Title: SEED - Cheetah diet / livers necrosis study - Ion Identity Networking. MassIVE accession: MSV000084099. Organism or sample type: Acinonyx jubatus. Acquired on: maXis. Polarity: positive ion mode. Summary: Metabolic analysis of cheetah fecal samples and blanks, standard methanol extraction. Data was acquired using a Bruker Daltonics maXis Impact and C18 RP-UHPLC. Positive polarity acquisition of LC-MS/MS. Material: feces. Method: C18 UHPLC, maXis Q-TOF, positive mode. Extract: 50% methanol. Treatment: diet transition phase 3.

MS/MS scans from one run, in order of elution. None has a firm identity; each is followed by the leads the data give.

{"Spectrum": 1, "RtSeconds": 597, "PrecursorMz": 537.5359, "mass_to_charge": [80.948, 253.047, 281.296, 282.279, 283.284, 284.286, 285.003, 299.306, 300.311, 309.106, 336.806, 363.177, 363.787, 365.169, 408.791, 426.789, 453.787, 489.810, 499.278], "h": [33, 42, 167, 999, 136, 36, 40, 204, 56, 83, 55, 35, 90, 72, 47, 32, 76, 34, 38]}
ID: [M+H]+ of C34H68N2O2; a weak lead is N-[2-(hexadecanoylamino)ethyl]hexadecanamide, CCCCCCCCCCCCCCCC(=O)NCCNC(=O)CCCCCCCCCCCCCCC or something close to it. Class: Fatty Acyls. This scan alone may not settle the call. Estimated probability 0.68.
Structure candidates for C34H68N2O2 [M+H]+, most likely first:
- N-[2-(hexadecanoylamino)ethyl]hexadecanamide, CCCCCCCCCCCCCCCC(=O)NCCNC(=O)CCCCCCCCCCCCCCC (68%)
- not listed (32%)
Peak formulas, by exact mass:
- 282.279 = C18H36NO+
- 299.306 = C18H39N2O+

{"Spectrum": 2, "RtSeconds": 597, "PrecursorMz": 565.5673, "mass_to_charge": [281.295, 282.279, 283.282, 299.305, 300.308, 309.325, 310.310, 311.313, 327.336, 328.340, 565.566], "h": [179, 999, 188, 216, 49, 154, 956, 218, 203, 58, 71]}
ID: [M+H]+ of C36H72N2O2; probably N-[2-(hexadecanoylamino)ethyl]octadecanamide, CCCCCCCCCCCCCCCCCC(=O)NCCNC(=O)CCCCCCCCCCCCCCC or a near isomer. Class: Fatty Acyls. Estimated probability 0.73.
Structure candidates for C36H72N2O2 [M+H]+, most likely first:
- N-[2-(hexadecanoylamino)ethyl]octadecanamide, CCCCCCCCCCCCCCCCCC(=O)NCCNC(=O)CCCCCCCCCCCCCCC (73%)
- not listed (27%)
Peak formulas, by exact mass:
- 281.295 = C18H37N2+
- 282.279 = C18H36NO+
- 299.305 = C18H39N2O+
- 309.325 = C20H41N2+
- 310.310 = C20H40NO+
- 327.336 = C20H43N2O+
- 565.566 = C36H73N2O2+ precursor

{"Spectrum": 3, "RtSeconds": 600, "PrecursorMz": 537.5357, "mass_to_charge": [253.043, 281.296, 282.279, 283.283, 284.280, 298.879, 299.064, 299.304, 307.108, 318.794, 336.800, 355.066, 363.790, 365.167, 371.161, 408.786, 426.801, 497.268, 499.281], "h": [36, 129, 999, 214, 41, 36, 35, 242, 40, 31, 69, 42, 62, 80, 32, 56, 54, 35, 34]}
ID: [M+H]+ of C34H68N2O2; a weak lead is N-[2-(hexadecanoylamino)ethyl]hexadecanamide, CCCCCCCCCCCCCCCC(=O)NCCNC(=O)CCCCCCCCCCCCCCC or something close to it. This scan alone may not settle the call. Estimated probability 0.68.
Structure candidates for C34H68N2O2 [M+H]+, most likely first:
- N-[2-(hexadecanoylamino)ethyl]hexadecanamide, CCCCCCCCCCCCCCCC(=O)NCCNC(=O)CCCCCCCCCCCCCCC (68%)
- not listed (32%)
Peak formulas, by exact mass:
- 282.279 = C18H36NO+
- 299.304 = C18H39N2O+

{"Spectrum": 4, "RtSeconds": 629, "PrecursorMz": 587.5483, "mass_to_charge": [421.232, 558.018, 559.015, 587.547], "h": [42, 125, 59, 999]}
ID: The ion is C36H72N2NaO2+. Another ion of the same compound would help confirm this.

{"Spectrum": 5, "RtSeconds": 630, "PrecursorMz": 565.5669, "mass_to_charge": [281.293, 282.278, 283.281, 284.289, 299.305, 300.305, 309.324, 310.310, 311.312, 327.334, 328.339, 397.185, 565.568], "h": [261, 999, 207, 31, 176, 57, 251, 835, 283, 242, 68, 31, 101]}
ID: [M+H]+ of C36H72N2O2; probably N-[2-(hexadecanoylamino)ethyl]octadecanamide, CCCCCCCCCCCCCCCCCC(=O)NCCNC(=O)CCCCCCCCCCCCCCC or a near isomer. Class: Fatty Acyls. Estimated probability 0.73.
Structure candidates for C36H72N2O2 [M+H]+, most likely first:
- N-[2-(hexadecanoylamino)ethyl]octadecanamide, CCCCCCCCCCCCCCCCCC(=O)NCCNC(=O)CCCCCCCCCCCCCCC (73%)
- not listed (27%)
Peak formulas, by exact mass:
- 281.293 = C18H37N2+
- 282.278 = C18H36NO+
- 299.305 = C18H39N2O+
- 309.324 = C20H41N2+
- 310.310 = C20H40NO+
- 327.334 = C20H43N2O+
- 565.568 = C36H73N2O2+ precursor

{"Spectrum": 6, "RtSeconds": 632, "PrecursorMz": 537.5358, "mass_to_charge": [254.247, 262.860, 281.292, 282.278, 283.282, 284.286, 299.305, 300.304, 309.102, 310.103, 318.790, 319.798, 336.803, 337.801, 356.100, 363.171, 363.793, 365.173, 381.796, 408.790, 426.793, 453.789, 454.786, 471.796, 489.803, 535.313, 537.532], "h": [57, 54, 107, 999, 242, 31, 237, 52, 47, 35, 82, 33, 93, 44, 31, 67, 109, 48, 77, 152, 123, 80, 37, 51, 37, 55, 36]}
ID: [M+H]+ of C34H68N2O2; a weak lead is N-[2-(hexadecanoylamino)ethyl]hexadecanamide, CCCCCCCCCCCCCCCC(=O)NCCNC(=O)CCCCCCCCCCCCCCC or something close to it. Class: Fatty Acyls. Estimated probability 0.65.
Structure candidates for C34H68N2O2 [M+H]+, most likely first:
- N-[2-(hexadecanoylamino)ethyl]hexadecanamide, CCCCCCCCCCCCCCCC(=O)NCCNC(=O)CCCCCCCCCCCCCCC (65%)
- not listed (35%)
Peak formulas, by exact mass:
- 254.247 = C16H32NO+
- 282.278 = C18H36NO+
- 299.305 = C18H39N2O+
- 537.532 = C34H69N2O2+ precursor

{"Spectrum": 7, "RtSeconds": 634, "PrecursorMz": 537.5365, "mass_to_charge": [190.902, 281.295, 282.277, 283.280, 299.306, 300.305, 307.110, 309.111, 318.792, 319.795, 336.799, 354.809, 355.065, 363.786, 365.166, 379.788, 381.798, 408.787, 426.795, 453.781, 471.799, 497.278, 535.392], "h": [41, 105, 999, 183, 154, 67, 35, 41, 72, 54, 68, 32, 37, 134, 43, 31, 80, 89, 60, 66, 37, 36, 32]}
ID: [M+H]+ of C34H68N2O2; a weak lead is N-[2-(hexadecanoylamino)ethyl]hexadecanamide, CCCCCCCCCCCCCCCC(=O)NCCNC(=O)CCCCCCCCCCCCCCC or something close to it. Class: Fatty Acyls. Estimated probability 0.64.
Structure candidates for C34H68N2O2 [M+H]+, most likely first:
- N-[2-(hexadecanoylamino)ethyl]hexadecanamide, CCCCCCCCCCCCCCCC(=O)NCCNC(=O)CCCCCCCCCCCCCCC (64%)
- not listed (36%)
Peak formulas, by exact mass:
- 281.295 = C18H37N2+
- 282.277 = C18H36NO+
- 299.306 = C18H39N2O+

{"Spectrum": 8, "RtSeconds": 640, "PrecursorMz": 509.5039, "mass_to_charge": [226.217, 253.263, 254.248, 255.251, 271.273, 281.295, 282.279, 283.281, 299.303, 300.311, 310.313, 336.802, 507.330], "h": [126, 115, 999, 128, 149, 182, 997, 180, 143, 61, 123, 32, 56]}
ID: The ion is C32H65N2O2+. Class: Fatty Acyls. Estimated probability 0.99.
Peak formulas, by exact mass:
- 226.217 = C14H28NO+
- 253.263 = C16H33N2+
- 271.273 = C16H35N2O+
- 281.295 = C18H37N2+
- 282.279 = C18H36NO+
- 299.303 = C18H39N2O+

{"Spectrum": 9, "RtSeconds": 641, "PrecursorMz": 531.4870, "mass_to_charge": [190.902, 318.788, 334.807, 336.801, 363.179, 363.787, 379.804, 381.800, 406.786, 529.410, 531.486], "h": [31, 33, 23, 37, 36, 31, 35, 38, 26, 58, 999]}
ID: The ion is C32H64N2NaO2+. Another ion of the same compound would help confirm this.

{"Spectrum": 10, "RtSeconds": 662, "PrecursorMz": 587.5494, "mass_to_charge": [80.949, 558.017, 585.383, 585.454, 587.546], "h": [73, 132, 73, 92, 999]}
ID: Reads as inorganic or metal-containing ion. This scan alone may not settle the call. Estimated probability 0.78.

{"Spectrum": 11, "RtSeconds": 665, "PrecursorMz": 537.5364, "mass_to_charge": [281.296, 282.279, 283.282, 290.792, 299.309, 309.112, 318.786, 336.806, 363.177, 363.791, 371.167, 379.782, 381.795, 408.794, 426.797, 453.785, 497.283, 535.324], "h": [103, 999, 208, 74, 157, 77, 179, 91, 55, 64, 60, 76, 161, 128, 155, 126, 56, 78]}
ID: [M+H]+ of C34H68N2O2; a weak lead is N-[2-(hexadecanoylamino)ethyl]hexadecanamide, CCCCCCCCCCCCCCCC(=O)NCCNC(=O)CCCCCCCCCCCCCCC or something close to it. Much of the strong signal is not assigned to this ion.

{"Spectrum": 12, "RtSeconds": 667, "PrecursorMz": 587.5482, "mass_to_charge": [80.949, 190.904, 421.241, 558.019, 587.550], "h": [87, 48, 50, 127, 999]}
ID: Reads as inorganic or metal-containing ion. This scan alone may not settle the call. Estimated probability 0.78.

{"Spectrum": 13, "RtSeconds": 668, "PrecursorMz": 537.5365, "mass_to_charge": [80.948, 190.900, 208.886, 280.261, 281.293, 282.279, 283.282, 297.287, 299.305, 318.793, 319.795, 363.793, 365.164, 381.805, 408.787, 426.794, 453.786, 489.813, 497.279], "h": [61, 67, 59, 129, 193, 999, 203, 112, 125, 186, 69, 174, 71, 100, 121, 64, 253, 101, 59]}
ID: [M+H]+ of C34H68N2O2; a weak lead is N-[2-(hexadecanoylamino)ethyl]hexadecanamide, CCCCCCCCCCCCCCCC(=O)NCCNC(=O)CCCCCCCCCCCCCCC or something close to it. Class: Fatty Acyls. This scan alone may not settle the call. Estimated probability 0.68.
Structure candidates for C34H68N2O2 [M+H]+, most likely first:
- N-[2-(hexadecanoylamino)ethyl]hexadecanamide, CCCCCCCCCCCCCCCC(=O)NCCNC(=O)CCCCCCCCCCCCCCC (68%)
- not listed (32%)
Peak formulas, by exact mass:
- 280.261 = C18H34NO+
- 281.293 = C18H37N2+
- 282.279 = C18H36NO+
- 299.305 = C18H39N2O+

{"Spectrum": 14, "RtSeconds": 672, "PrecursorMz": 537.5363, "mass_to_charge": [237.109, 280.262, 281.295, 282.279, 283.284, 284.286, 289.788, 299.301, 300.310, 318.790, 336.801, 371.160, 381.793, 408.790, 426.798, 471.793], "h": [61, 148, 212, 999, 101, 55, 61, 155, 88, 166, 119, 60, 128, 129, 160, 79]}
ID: [M+H]+ of C34H68N2O2; a weak lead is N-[2-(hexadecanoylamino)ethyl]hexadecanamide, CCCCCCCCCCCCCCCC(=O)NCCNC(=O)CCCCCCCCCCCCCCC or something close to it. Class: Fatty Acyls. Estimated probability 0.64.
Structure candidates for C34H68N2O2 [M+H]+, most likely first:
- N-[2-(hexadecanoylamino)ethyl]hexadecanamide, CCCCCCCCCCCCCCCC(=O)NCCNC(=O)CCCCCCCCCCCCCCC (64%)
- not listed (36%)
Peak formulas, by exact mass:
- 280.262 = C18H34NO+
- 281.295 = C18H37N2+
- 282.279 = C18H36NO+

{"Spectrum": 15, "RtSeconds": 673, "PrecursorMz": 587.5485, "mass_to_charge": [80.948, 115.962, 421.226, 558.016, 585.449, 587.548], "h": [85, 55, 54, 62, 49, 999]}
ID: Reads as inorganic or metal-containing ion. This scan alone may not settle the call. Estimated probability 0.78.

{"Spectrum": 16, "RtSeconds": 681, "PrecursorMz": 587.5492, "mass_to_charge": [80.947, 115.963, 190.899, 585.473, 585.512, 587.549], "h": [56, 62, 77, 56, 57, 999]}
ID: Reads as inorganic or metal-containing ion. Estimated probability 0.65.

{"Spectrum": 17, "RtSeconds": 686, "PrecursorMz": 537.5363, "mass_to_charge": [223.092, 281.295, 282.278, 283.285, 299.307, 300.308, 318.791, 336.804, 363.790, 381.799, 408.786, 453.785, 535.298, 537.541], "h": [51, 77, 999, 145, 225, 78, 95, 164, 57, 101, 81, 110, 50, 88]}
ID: [M+H]+ of C34H68N2O2; a weak lead is N-[2-(hexadecanoylamino)ethyl]hexadecanamide, CCCCCCCCCCCCCCCC(=O)NCCNC(=O)CCCCCCCCCCCCCCC or something close to it. Class: Fatty Acyls. Estimated probability 0.65.
Structure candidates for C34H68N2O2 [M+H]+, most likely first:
- N-[2-(hexadecanoylamino)ethyl]hexadecanamide, CCCCCCCCCCCCCCCC(=O)NCCNC(=O)CCCCCCCCCCCCCCC (65%)
- not listed (35%)
Peak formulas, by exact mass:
- 281.295 = C18H37N2+
- 282.278 = C18H36NO+

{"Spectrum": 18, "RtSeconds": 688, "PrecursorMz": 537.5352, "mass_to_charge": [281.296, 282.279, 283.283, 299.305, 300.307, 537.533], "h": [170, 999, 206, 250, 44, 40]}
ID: [M+H]+ of C34H68N2O2; a weak lead is N-[2-(hexadecanoylamino)ethyl]hexadecanamide, CCCCCCCCCCCCCCCC(=O)NCCNC(=O)CCCCCCCCCCCCCCC or something close to it. This scan alone may not settle the call. Estimated probability 0.56.
Structure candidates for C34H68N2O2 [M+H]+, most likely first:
- N-[2-(hexadecanoylamino)ethyl]hexadecanamide, CCCCCCCCCCCCCCCC(=O)NCCNC(=O)CCCCCCCCCCCCCCC (56%)
- not listed (44%)
Peak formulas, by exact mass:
- 282.279 = C18H36NO+
- 299.305 = C18H39N2O+
- 537.533 = C34H69N2O2+ precursor

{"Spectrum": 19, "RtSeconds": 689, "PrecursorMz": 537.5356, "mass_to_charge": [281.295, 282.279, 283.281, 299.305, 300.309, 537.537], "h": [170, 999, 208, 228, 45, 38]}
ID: [M+H]+ of C34H68N2O2; a weak lead is N-[2-(hexadecanoylamino)ethyl]hexadecanamide, CCCCCCCCCCCCCCCC(=O)NCCNC(=O)CCCCCCCCCCCCCCC or something close to it. Class: Fatty Acyls. Estimated probability 0.68.
Structure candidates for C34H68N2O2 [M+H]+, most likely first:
- N-[2-(hexadecanoylamino)ethyl]hexadecanamide, CCCCCCCCCCCCCCCC(=O)NCCNC(=O)CCCCCCCCCCCCCCC (68%)
- not listed (32%)
Peak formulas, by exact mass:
- 281.295 = C18H37N2+
- 282.279 = C18H36NO+
- 299.305 = C18H39N2O+
- 537.537 = C34H69N2O2+ precursor
